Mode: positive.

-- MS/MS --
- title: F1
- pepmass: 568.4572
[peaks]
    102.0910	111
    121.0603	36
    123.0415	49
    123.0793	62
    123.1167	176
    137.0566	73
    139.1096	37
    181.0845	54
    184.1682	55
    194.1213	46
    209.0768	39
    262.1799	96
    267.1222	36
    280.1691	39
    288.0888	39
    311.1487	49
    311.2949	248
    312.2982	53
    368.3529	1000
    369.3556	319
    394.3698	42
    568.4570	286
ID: Tentative composition C33H62NO6+. This scan alone may not settle the call. RT = 5.6 min

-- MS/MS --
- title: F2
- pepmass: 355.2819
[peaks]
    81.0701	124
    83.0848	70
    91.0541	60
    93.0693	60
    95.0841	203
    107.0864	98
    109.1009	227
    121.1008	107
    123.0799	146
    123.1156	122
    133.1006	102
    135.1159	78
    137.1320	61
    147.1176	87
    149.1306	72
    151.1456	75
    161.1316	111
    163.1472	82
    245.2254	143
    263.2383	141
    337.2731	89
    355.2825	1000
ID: Likely formula C21H38O4 ([M+H]+, ion C21H39O4+). Confidence 0.92. RT = 5.7 min.
Peaks: 355.2825 C21H39O4+ precursor; 337.2731 C21H37O3+ (loss of H2O); 245.2254 C18H29+ (loss of C3H10O4); 163.1472 C12H19+ (loss of C9H20O4); 161.1316 C12H17+ (loss of C9H22O4); 137.1320 C10H17+; 135.1159 C10H15+; 133.1006 C10H13+; 123.1156 C9H15+; 121.1008 C9H13+; 109.1009 C8H13+; 95.0841 C7H11+; 93.0693 C7H9+; 91.0541 C7H7+; 83.0848 C6H11+; 81.0701 C6H9+

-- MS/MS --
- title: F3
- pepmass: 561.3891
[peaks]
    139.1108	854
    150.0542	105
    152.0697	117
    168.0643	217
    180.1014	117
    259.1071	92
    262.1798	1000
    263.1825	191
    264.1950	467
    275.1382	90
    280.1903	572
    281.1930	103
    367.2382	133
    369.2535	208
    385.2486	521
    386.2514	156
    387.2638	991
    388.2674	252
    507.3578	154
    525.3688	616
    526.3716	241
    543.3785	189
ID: Tentative composition C32H53N2O6+. Confidence 0.81. RT = 5.8 min.
Peaks: 543.3785 C32H51N2O5+ (loss of H2O); 507.3578 C32H47N2O3+ (loss of 3 H2O); 387.2638 C23H35N2O3+ (loss of C9H18O3); 369.2535 C23H33N2O2+ (loss of C9H20O4); 280.1903 C16H26NO3+; 275.1382 C15H19N2O3+; 264.1950 C16H26NO2+; 262.1798 C16H24NO2+; 259.1071 C14H15N2O3+; 180.1014 C10H14NO2+; 168.0643 C8H10NO3+; 152.0697 C8H10NO2+; 150.0542 C8H8NO2+; 139.1108 C9H15O+
Ranked candidates for C32H52N2O6 [M+H]+: 15% CCCCCC1C=CC(CCCCCC(C(=O)O)C(O)CCC2(O)CC(Cc3ccnc(N)c3)CC2O)C(O)C1; 85% something else

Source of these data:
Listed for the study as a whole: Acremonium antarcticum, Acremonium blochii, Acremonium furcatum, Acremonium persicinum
Acquired on: impact HD
Preparation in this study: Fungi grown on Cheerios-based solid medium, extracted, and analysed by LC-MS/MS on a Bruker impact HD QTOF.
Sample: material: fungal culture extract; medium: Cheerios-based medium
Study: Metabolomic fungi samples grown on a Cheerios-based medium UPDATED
